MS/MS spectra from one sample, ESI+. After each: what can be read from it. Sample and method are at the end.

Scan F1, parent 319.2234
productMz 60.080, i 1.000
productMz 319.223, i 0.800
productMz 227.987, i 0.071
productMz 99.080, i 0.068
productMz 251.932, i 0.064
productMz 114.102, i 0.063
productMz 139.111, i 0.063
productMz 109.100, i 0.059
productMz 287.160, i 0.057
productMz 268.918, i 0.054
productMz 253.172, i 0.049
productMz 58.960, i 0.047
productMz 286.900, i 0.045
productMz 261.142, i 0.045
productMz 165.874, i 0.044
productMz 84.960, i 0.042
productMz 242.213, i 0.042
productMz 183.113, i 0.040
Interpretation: Fragments with one fitting formula: 114.102 C5H12N3+, 60.080 C3H10N+. Tentative formulas, best first: C15H31N2O5+, score 0.24. RT 781 s.

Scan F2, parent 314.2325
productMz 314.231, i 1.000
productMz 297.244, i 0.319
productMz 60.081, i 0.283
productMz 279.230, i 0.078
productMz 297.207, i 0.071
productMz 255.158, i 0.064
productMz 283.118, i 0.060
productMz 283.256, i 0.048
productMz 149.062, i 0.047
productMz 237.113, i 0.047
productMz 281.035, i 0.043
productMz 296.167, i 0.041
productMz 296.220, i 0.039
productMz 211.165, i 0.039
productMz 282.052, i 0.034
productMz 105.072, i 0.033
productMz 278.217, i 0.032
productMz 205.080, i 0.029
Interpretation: Mass differences fit NH3 to 297.207, H2O to 296.220, C3H9N to 255.158. Fragments with one fitting formula: 60.081 C3H10N+. RT 783 s.

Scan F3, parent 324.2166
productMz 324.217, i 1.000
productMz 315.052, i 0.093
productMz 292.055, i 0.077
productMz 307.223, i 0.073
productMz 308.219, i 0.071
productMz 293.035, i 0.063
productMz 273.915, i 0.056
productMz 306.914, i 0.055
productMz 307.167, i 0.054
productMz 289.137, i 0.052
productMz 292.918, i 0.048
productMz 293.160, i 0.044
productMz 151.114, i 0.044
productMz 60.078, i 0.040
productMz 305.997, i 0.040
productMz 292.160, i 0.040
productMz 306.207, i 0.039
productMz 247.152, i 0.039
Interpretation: Best ion formula, uncertain: C16H31NNaO4+. Another ion of the same compound would help confirm this. RT 787 s.

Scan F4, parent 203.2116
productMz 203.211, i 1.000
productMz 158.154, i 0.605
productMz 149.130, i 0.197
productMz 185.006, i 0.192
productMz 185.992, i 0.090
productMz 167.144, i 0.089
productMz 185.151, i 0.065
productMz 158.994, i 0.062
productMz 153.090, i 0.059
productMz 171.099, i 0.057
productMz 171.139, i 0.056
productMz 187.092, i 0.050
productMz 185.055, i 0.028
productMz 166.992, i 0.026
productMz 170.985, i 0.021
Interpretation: Mass differences fit C2H7N to 158.154. RT 787 s.

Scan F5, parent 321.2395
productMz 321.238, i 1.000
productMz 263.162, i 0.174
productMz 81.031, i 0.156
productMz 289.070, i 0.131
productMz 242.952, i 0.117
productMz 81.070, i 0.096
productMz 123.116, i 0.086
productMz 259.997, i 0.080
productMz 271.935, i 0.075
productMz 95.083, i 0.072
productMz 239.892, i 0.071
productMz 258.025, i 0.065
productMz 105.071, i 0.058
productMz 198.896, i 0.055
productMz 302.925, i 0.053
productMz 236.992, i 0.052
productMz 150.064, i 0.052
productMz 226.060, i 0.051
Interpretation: Fragments with one fitting formula: 105.071 C8H9+, 81.070 C6H9+. RT 787 s.

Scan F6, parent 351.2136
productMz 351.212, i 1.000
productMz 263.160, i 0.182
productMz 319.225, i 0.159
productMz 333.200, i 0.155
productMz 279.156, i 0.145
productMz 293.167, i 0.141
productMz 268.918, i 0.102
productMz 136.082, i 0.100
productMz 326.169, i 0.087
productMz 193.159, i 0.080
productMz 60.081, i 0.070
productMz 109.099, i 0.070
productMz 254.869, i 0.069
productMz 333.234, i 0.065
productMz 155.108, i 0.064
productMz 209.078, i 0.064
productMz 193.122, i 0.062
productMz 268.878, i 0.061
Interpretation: Tentative formulas, best first: C15H31N2O7+, score 0.51. The first would be C15H30N2O7 as [M+H]+. Under C15H31N2O7+: assigned ions: 333.200 C15H29N2O6+, 279.156 C11H23N2O6+, 263.160 C11H23N2O5+, 209.078 C6H13N2O6+, 193.159 C13H21O+, 193.122 C12H17O2+, 155.108 C9H15O2+, 60.081 C3H10N+. RT 787 s.

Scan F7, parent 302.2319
productMz 267.196, i 1.000, ion C16H27O3+ (loss of H2O + NH3)
productMz 203.179, i 0.646, ion C15H23+ (loss of CH9NO4)
productMz 249.188, i 0.378
productMz 97.099, i 0.300
productMz 135.116, i 0.290
productMz 81.069, i 0.279, ion C6H9+
productMz 57.071, i 0.246, ion C4H9+
productMz 95.085, i 0.245, ion C7H11+
productMz 107.085, i 0.227, ion C8H11+
productMz 137.132, i 0.227, ion C10H17+
productMz 83.086, i 0.224, ion C6H11+
productMz 121.101, i 0.201, ion C9H13+
productMz 109.101, i 0.192, ion C8H13+
productMz 147.117, i 0.170, ion C11H15+
productMz 175.146, i 0.151
productMz 100.110, i 0.143
productMz 123.118, i 0.139, ion C9H15+
productMz 69.068, i 0.138
Interpretation: Best ion formula, uncertain: C16H32NO4+. Estimated probability 0.84. RT 788 s.

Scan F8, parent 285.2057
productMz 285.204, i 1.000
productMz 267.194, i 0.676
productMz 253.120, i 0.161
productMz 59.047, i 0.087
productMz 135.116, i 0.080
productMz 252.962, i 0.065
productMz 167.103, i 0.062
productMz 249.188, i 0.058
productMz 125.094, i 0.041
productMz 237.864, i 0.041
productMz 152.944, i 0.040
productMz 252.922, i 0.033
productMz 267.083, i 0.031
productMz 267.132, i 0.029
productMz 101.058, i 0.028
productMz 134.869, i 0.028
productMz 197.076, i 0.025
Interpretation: Mass differences fit H2O to 267.194. RT 792 s.

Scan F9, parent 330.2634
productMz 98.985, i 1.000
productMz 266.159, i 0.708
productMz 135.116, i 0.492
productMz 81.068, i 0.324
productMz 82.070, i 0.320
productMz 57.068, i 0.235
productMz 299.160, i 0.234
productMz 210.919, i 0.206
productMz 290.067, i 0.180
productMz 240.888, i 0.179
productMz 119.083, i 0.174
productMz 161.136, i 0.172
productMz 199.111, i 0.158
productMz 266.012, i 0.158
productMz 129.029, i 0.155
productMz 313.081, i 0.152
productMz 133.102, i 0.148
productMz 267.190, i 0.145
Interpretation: Not annotated. RT 792 s.

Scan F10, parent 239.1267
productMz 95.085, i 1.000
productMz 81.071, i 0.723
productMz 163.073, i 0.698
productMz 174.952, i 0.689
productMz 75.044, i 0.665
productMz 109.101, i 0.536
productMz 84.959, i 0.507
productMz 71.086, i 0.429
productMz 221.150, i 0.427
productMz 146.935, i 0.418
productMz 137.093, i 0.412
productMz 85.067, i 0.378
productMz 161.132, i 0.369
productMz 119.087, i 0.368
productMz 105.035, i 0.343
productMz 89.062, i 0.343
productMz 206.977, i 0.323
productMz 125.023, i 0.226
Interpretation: Best ion formula, uncertain: C11H20NaO4+. RT 793 s.

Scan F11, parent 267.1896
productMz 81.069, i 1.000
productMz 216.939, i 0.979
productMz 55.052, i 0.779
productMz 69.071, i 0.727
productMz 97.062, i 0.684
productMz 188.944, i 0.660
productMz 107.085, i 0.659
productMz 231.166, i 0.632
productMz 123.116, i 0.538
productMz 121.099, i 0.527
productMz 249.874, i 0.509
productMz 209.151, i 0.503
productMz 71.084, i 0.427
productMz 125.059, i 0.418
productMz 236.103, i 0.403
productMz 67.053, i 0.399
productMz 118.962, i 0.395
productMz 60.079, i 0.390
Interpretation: Fragments with one fitting formula: 69.071 C5H9+. RT 796 s.

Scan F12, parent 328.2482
productMz 98.984, i 1.000
productMz 293.212, i 0.813, ion C18H29O3+ (loss of H2O + NH3)
productMz 247.204, i 0.438, ion C17H27O+ (loss of CH7NO3)
productMz 197.152, i 0.395, ion C12H21O2+
productMz 311.222, i 0.313, ion C18H31O4+ (loss of NH3)
productMz 275.201, i 0.280, ion C18H27O2+ (loss of 2 H2O + NH3)
productMz 91.053, i 0.250, ion C7H7+
productMz 69.069, i 0.169
productMz 95.085, i 0.144, ion C7H11+
productMz 296.171, i 0.135
productMz 174.990, i 0.117
productMz 294.219, i 0.115
productMz 135.078, i 0.105
productMz 99.078, i 0.097
productMz 179.145, i 0.094
productMz 109.100, i 0.093
productMz 281.052, i 0.090
productMz 81.072, i 0.087
Interpretation: Best ion formula, uncertain: C18H34NO4+. Estimated probability 0.81. RT 797 s.
Structure candidates for C18H30O4 [M+NH4]+, most likely first: Auxin b, CCC(C)C1C=C(C(O)CC(=O)CC(=O)O)C(C(C)CC)C1: 0.12 | 6-pentyl-5,15-dioxabicyclo[10.2.1]pentadecane-4,14-dione, CCCCCC1CCCCCC2CC(=O)C(CCC(=O)O1)O2: 0.05 | none of these: 0.83

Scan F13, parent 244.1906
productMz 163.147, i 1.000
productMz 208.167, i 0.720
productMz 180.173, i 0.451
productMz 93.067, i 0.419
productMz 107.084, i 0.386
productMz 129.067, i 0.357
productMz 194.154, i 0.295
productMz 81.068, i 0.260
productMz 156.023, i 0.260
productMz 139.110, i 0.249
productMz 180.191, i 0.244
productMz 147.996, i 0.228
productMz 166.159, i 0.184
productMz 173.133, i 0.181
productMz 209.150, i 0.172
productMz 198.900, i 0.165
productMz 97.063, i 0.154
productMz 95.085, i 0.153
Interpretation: Best ion formula, uncertain: C13H26NO3+. RT 799 s.

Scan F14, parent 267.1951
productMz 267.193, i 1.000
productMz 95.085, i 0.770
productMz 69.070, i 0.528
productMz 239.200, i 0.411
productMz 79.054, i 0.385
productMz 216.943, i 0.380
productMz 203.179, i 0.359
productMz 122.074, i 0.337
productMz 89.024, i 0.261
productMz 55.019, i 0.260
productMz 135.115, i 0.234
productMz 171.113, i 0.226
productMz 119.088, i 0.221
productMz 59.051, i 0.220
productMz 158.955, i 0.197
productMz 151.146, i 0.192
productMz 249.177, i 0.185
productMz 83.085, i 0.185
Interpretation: Mass differences fit CO to 239.200, CH2O2 + H2O to 203.179. Fragments with one fitting formula: 95.085 C7H11+, 89.024 C3H5O3+, 83.085 C6H11+, 79.054 C6H7+, 69.070 C5H9+, 55.019 C3H3O+. Tentative formulas, best first: C16H27O3+, score 0.38. RT 800 s.

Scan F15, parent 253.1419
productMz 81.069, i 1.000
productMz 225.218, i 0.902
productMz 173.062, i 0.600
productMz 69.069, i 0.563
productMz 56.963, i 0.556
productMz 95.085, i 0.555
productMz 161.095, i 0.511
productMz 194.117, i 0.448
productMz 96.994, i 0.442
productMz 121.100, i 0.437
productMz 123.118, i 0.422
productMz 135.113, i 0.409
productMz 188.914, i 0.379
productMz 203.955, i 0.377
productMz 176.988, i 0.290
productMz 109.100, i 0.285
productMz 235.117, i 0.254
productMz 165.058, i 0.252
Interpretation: [M+Na]+ of C12H22O4; a weak lead is Dodecanedioic acid, O=C(O)CCCCCCCCCCC(=O)O or something close to it. RT 803 s.

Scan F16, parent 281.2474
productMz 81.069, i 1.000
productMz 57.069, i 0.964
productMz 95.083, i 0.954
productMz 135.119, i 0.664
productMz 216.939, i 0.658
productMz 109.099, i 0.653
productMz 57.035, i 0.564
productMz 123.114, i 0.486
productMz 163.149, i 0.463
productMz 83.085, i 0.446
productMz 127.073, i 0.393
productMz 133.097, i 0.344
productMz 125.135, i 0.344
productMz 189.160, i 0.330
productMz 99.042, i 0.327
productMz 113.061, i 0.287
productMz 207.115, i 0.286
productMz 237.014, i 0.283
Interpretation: Best ion formula, uncertain: C18H33O2+. Some main peaks are unassigned, so the spectrum may be mixed. RT 806 s.

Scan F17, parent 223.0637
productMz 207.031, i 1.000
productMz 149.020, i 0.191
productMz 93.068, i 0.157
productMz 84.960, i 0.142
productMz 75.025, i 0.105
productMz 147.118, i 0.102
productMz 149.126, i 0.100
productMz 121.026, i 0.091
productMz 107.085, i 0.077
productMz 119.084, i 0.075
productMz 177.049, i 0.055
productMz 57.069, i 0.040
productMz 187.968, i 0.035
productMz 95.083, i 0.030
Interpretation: Fragments with one fitting formula: 107.085 C8H11+. RT 807 s.

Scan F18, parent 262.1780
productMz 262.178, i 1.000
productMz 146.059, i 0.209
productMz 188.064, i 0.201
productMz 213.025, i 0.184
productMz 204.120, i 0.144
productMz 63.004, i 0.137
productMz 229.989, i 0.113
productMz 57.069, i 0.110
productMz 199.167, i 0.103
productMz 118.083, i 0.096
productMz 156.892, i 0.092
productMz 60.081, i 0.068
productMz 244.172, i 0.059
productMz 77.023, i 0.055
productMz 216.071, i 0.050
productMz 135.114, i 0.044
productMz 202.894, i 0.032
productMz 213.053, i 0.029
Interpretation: Fragments with one fitting formula: 77.023 C2H5O3+, 60.081 C3H10N+, 57.069 C4H9+. RT 808 s.

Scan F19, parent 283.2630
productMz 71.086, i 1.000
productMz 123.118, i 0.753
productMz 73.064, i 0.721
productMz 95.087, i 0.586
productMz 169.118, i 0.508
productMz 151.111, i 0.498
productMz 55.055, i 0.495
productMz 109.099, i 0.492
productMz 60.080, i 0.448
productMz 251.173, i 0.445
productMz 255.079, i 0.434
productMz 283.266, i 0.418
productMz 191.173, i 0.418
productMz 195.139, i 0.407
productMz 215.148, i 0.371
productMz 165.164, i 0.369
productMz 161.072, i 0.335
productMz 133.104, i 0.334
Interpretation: Best ion formula, uncertain: C18H35O2+. Some main peaks are unassigned, so the spectrum may be mixed. RT 808 s.

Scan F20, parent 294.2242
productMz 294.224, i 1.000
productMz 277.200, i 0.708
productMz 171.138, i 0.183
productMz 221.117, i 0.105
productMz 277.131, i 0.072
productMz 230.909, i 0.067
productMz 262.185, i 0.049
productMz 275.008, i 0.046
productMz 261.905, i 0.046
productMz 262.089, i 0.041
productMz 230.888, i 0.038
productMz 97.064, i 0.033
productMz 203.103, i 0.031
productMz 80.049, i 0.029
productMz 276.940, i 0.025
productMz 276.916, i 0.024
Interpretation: Tentative formulas, best first: C18H32NS+, score 0.08. RT 811 s.

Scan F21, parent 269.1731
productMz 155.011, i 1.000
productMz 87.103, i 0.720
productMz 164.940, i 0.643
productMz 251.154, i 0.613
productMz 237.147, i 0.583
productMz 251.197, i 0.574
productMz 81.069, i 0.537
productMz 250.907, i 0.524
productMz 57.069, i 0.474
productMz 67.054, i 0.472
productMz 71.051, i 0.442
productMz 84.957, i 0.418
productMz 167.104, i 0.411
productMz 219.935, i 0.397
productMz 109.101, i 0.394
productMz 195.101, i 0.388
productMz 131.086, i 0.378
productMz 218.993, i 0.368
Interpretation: Mass differences fit CH4O to 237.147. Fragments with one fitting formula: 109.101 C8H13+, 67.054 C5H7+, 57.069 C4H9+. RT 811 s.

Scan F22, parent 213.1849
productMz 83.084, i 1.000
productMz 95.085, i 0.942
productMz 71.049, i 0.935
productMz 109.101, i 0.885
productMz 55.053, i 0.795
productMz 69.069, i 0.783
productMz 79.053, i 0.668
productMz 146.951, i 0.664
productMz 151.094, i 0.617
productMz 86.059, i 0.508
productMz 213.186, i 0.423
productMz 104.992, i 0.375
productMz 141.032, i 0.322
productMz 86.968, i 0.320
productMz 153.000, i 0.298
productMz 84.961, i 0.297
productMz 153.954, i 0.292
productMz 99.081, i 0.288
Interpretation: C13H25O2+; most likely C13H24O2 as [M+H]+. No structure assigned. Some main peaks are unassigned, so the spectrum may be mixed. RT 811 s.

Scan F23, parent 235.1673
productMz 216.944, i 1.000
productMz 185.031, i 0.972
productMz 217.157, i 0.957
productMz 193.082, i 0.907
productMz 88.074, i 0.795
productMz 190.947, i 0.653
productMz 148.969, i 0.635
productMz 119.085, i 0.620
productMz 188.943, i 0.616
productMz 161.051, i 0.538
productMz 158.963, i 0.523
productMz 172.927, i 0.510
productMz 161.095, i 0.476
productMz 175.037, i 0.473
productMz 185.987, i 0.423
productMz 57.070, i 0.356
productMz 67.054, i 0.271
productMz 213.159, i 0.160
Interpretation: Mass differences fit H2O to 217.157. Fragments with one fitting formula: 57.070 C4H9+. RT 812 s.

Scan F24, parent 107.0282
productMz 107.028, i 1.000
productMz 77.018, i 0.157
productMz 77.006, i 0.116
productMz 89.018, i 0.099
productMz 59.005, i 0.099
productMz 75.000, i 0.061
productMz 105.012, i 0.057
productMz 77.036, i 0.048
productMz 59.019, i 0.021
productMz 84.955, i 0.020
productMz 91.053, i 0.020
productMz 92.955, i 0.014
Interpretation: Mass differences fit H2O to 89.018, CH2O to 77.018. RT 813 s.

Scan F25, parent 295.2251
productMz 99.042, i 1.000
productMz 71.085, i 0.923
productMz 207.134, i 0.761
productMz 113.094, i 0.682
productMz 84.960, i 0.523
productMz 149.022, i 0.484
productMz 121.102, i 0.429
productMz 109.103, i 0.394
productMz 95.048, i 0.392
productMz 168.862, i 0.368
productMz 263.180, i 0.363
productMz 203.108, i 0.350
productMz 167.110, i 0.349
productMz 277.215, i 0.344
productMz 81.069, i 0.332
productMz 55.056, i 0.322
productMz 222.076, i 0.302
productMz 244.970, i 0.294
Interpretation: Mass differences fit H2O to 277.215. Fragments with one fitting formula: 121.102 C9H13+, 71.085 C5H11+. RT 815 s.

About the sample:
Instrument: 6545 Q-TOF LC/MS
Study design: Bronchoalveolar lavage fluid from mice with or without induced acute respiratory distress syndrome was analysed by untargeted metabolomics. ARDS mice were treated with engineered extracellular vesicles carrying IL-10 or IL-4, and compared with sham-treated and LPS-only mice and with healthy controls.
Sample metadata: run type: blank
Title: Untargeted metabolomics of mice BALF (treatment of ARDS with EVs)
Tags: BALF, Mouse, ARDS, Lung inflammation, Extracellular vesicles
